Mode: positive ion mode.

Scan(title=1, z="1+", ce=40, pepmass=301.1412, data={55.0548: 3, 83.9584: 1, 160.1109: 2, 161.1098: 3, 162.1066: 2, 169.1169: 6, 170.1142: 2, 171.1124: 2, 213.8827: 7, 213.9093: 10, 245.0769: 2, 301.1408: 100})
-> Composition C16H22NaO4+; not identified further. This scan alone may not settle the call. The spectrum may be mixed. Observed at 9.3 min.

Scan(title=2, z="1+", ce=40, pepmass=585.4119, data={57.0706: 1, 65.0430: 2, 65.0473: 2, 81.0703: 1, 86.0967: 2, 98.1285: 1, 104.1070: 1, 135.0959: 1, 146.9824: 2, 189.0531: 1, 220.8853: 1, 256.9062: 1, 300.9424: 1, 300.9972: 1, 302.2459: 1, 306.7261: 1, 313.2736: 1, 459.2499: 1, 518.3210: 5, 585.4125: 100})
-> By mass alone: 104.1070 C5H14NO+, 86.0967 C5H12N+, 81.0703 C6H9+, 57.0706 C4H9+. Often a marker: 104.1070 (choline), 86.0967 (leucine or isoleucine immonium); isomers are possible. Observed at 9.3 min.

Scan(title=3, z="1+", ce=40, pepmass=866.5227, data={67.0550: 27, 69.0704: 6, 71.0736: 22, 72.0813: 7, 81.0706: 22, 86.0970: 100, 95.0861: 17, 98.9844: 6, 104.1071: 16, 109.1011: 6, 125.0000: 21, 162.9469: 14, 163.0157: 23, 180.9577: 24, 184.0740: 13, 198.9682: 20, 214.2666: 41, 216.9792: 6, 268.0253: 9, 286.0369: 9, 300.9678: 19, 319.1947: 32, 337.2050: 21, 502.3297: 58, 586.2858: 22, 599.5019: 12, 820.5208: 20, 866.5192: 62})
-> Mass differences fit CH2O2 to 820.5208. By mass alone: 109.1011 C8H13+, 104.1071 C5H14NO+, 95.0861 C7H11+, 86.0970 C5H12N+, 81.0706 C6H9+, 72.0813 C4H10N+, 69.0704 C5H9+, 67.0550 C5H7+. Often a marker: 104.1071 (choline); isomers are possible. Observed at 9.3 min.

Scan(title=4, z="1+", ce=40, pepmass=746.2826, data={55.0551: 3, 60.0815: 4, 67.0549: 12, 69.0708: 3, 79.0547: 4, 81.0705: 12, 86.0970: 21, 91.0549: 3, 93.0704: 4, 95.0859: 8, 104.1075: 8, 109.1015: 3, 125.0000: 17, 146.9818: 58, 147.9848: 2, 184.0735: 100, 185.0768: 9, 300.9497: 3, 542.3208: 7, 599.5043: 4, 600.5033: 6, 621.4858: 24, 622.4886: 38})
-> By mass alone: 104.1075 C5H14NO+, 95.0859 C7H11+, 86.0970 C5H12N+, 81.0705 C6H9+, 67.0549 C5H7+. Observed at 9.3 min.

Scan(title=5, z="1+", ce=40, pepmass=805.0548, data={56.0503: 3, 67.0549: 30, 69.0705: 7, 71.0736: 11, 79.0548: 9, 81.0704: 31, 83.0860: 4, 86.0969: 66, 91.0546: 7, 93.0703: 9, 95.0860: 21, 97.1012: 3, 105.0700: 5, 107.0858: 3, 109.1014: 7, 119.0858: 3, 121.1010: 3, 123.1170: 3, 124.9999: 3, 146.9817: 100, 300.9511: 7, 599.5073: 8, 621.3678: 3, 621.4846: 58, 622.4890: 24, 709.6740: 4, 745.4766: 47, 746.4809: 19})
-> By mass alone: 109.1014 C8H13+, 95.0860 C7H11+, 93.0703 C7H9+, 91.0546 C7H7+, 86.0969 C5H12N+, 81.0704 C6H9+, 79.0548 C6H7+, 69.0705 C5H9+, 67.0549 C5H7+. Often a marker: 86.0969 (leucine or isoleucine immonium); isomers are possible. The spectrum may be mixed. Observed at 9.3 min.

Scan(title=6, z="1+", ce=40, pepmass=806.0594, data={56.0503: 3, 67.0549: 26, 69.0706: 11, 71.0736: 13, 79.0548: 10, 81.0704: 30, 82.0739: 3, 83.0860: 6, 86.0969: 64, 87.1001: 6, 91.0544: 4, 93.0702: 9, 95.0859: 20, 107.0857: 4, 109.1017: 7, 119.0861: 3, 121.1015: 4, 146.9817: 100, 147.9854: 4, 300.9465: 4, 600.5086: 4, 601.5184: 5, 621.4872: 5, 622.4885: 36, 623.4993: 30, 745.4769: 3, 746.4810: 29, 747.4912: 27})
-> By mass alone: 109.1017 C8H13+, 95.0859 C7H11+, 93.0702 C7H9+, 86.0969 C5H12N+, 83.0860 C6H11+, 81.0704 C6H9+, 79.0548 C6H7+, 69.0706 C5H9+, 67.0549 C5H7+. Often a marker: 86.0969 (leucine or isoleucine immonium); isomers are possible. The spectrum may be mixed. Observed at 9.3 min.

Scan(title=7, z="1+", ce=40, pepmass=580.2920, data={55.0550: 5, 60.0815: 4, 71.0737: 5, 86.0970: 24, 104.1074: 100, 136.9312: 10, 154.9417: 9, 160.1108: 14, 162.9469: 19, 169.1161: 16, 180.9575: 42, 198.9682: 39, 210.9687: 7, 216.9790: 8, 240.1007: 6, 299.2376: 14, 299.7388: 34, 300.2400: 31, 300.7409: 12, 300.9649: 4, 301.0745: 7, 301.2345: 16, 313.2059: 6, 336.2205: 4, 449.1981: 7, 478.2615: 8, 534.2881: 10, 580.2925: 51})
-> By mass alone: 104.1074 C5H14NO+, 86.0970 C5H12N+. Often a marker: 104.1074 (choline), 86.0970 (leucine or isoleucine immonium); isomers are possible. Observed at 9.4 min.

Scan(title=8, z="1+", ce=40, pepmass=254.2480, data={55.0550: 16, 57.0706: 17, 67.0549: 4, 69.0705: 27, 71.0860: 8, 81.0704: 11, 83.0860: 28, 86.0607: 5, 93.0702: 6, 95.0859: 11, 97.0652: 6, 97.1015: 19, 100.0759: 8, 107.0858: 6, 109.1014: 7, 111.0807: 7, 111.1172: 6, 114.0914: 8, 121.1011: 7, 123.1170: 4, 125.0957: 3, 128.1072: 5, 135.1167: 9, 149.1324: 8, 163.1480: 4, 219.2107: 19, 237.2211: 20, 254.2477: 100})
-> Likely formula C16H31NO ([M+H]+, ion C16H32NO+). Class: Fatty Acyls. Estimated probability 0.75. Observed at 9.3 min.
Peak formulas, by exact mass: 55.0550 C4H7+; 57.0706 C4H9+; 67.0549 C5H7+; 69.0705 C5H9+; 71.0860 C5H11+; 81.0704 C6H9+; 83.0860 C6H11+; 86.0607 C4H8NO+; 93.0702 C7H9+; 95.0859 C7H11+; 97.0652 C6H9O+; 97.1015 C7H13+; 100.0759 C5H10NO+; 107.0858 C8H11+; 109.1014 C8H13+; 111.0807 C7H11O+; 111.1172 C8H15+; 114.0914 C6H12NO+; 121.1011 C9H13+; 123.1170 C9H15+; 125.0957 C8H13O+; 128.1072 C7H14NO+; 135.1167 C10H15+; 219.2107 C16H27+; 237.2211 C16H29O+; 254.2477 C16H32NO+ precursor

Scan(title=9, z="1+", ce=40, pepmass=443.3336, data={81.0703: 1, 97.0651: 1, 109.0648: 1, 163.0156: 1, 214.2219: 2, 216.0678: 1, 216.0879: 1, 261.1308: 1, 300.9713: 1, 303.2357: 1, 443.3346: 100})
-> Ion formula probably C29H45O3+. The selected precursor is its M+2 isotope peak. Observed at 9.4 min.

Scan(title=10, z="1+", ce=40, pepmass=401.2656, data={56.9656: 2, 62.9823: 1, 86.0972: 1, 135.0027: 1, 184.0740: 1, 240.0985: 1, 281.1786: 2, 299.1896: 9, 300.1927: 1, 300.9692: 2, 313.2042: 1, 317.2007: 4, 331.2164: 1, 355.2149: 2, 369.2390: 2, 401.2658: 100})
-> Tentative formulas, best first: C20H37N2O6+, score 0.12. By mass alone: 86.0972 C5H12N+. Observed at 9.4 min.

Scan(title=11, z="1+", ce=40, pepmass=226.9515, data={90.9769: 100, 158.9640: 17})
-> Reads as salt cluster ion (C3HO4F3Na3+). This scan alone may not settle the call. Estimated probability 0.95. Observed at 9.3 min.

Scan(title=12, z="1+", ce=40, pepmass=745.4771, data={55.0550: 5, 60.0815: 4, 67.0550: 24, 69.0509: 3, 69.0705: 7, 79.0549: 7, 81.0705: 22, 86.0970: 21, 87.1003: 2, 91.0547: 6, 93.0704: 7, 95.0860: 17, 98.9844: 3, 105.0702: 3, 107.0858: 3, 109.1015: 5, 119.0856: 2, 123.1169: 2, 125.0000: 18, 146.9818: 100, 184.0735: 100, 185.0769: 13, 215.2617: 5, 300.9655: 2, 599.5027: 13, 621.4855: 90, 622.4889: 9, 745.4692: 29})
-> By mass alone: 109.1015 C8H13+, 95.0860 C7H11+, 93.0704 C7H9+, 91.0547 C7H7+, 86.0970 C5H12N+, 81.0705 C6H9+, 79.0549 C6H7+, 69.0705 C5H9+, 67.0550 C5H7+, 55.0550 C4H7+. Observed at 9.4 min.

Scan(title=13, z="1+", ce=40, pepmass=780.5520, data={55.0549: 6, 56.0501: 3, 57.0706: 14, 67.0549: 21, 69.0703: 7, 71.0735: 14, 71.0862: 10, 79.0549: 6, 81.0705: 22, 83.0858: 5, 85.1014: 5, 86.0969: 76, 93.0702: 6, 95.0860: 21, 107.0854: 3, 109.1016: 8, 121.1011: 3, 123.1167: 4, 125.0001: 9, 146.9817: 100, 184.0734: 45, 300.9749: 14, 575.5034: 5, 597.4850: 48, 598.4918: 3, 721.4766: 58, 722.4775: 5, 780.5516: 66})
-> Likely formula C42H80NO8P ([M+Na]+, ion C42H80NNaO8P+). Class: Glycerophospholipids. Estimated probability 0.89. Observed at 9.3 min.
Peak formulas, by exact mass: 55.0549 C4H7+; 57.0706 C4H9+; 67.0549 C5H7+; 69.0703 C5H9+; 71.0862 C5H11+; 79.0549 C6H7+; 81.0705 C6H9+; 83.0858 C6H11+; 85.1014 C6H13+; 86.0969 C5H12N+; 93.0702 C7H9+; 95.0860 C7H11+; 109.1016 C8H13+; 146.9817 C2H5NaO4P+; 780.5516 C42H80NNaO8P+ precursor

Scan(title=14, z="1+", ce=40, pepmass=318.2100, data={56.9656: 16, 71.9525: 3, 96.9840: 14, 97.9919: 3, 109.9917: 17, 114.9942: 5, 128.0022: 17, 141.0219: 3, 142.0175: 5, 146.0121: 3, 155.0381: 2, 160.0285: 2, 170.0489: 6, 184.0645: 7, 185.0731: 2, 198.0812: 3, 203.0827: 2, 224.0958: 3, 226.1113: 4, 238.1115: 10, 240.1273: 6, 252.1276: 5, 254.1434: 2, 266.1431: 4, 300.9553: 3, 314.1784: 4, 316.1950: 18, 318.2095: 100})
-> Reads as calcium adduct ion (CaC18H32NO+). Estimated probability 0.88. The spectrum may be mixed. Observed at 9.4 min.

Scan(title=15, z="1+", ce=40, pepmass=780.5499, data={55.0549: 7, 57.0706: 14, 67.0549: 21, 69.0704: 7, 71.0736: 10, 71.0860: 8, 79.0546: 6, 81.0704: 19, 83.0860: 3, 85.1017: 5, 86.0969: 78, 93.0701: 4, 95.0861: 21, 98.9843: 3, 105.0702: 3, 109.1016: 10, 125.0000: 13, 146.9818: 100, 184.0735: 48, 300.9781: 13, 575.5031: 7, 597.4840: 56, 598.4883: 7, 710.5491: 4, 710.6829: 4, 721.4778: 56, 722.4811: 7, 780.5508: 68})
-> Likely formula C42H80NO8P ([M+Na]+, ion C42H80NNaO8P+). Class: Glycerophospholipids. Estimated probability 0.89. Observed at 9.3 min.
Peak formulas, by exact mass: 55.0549 C4H7+; 57.0706 C4H9+; 67.0549 C5H7+; 69.0704 C5H9+; 71.0860 C5H11+; 79.0546 C6H7+; 81.0704 C6H9+; 85.1017 C6H13+; 86.0969 C5H12N+; 93.0701 C7H9+; 95.0861 C7H11+; 109.1016 C8H13+; 146.9818 C2H5NaO4P+; 721.4778 C39H71NaO8P+; 780.5508 C42H80NNaO8P+ precursor

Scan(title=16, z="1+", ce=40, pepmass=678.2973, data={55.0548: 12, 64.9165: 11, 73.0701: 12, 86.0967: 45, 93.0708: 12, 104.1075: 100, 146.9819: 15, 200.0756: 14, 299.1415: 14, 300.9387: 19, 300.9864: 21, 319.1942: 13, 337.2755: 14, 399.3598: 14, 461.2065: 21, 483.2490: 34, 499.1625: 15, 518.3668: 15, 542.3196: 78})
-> By mass alone: 104.1075 C5H14NO+, 93.0708 C7H9+, 86.0967 C5H12N+, 55.0548 C4H7+. Often a marker: 104.1075 (choline), 86.0967 (leucine or isoleucine immonium); isomers are possible. Observed at 9.3 min.

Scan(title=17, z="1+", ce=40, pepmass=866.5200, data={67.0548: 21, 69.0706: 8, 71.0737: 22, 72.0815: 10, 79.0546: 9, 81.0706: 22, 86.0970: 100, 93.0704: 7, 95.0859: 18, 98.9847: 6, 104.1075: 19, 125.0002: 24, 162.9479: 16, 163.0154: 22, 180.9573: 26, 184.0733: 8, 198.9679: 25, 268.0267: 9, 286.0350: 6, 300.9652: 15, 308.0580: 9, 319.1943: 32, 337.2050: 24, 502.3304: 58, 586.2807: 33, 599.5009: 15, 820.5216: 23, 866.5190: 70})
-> By mass alone: 104.1075 C5H14NO+, 95.0859 C7H11+, 93.0704 C7H9+, 86.0970 C5H12N+, 81.0706 C6H9+, 79.0546 C6H7+, 72.0815 C4H10N+, 69.0706 C5H9+, 67.0548 C5H7+. Often a marker: 104.1075 (choline); isomers are possible. Observed at 9.3 min.

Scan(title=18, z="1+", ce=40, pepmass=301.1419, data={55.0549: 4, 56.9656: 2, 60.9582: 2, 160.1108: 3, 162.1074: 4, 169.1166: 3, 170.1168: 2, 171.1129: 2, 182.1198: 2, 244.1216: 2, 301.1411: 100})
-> Ion formula probably C16H22NaO4+. This scan alone may not settle the call. Observed at 9.3 min.

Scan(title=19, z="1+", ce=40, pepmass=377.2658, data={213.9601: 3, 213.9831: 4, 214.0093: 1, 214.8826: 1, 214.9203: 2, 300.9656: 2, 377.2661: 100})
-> Composition C21H38NaO4+; not identified further. Another ion of the same compound would help confirm this. Observed at 9.3 min.

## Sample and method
Organism: Triticum aestivum
Acquired on: Thermo Q Exactive HF-X Orbitrap
Sample: strain: Zhoumai 22; method: positive polarity, C18; extract: 80% methanol; material: grain; sample source: wheat grains; cultivar: ZM22
Project: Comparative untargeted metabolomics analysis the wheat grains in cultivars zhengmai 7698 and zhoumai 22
